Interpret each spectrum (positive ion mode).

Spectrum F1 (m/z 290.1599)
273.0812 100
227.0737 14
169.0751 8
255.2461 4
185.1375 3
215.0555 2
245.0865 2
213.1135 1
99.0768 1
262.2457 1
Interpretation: Ion formula C13H24NO6+; adduct and structure open. This scan alone may not settle the call. Much of the strong signal is not assigned to this ion. RT 573 s.

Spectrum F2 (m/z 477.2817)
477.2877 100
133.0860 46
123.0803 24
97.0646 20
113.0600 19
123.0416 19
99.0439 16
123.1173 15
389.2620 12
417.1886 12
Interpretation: Fragments with one fitting formula: 133.0860 C6H13O3+, 123.1173 C9H15+, 123.0803 C8H11O+, 113.0600 C6H9O2+, 99.0439 C5H7O2+, 97.0646 C6H9O+. RT 768 s.

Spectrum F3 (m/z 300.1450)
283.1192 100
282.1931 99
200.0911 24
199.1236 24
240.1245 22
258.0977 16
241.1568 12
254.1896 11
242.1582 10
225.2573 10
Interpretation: Mass differences fit NH3 to 283.1192, C3H6 to 258.0977, C2H4O2 to 240.1245. RT 1476 s.

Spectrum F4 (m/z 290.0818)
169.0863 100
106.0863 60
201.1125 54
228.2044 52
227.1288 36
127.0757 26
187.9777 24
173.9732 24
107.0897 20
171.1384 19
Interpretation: Fragments with one fitting formula: 169.0863 C9H13O3+, 127.0757 C7H11O2+, 106.0863 C4H12NO2+. RT 1905 s.

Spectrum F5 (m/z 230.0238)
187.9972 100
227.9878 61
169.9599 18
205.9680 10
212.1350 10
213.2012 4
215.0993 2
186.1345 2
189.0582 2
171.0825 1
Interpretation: Reads as inorganic or metal-containing ion. This scan alone may not settle the call. Confidence 0.78. RT 2002 s.

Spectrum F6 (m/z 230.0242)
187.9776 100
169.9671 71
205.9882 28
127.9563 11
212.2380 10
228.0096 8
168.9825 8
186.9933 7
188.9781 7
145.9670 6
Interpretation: Reads as inorganic or metal-containing ion. Confidence 0.80. RT 2029 s.

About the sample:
Acquired on: LTQ Velos ETD
Run type: blank
Method: LC-MS/MS lipidomics positive mode
Project: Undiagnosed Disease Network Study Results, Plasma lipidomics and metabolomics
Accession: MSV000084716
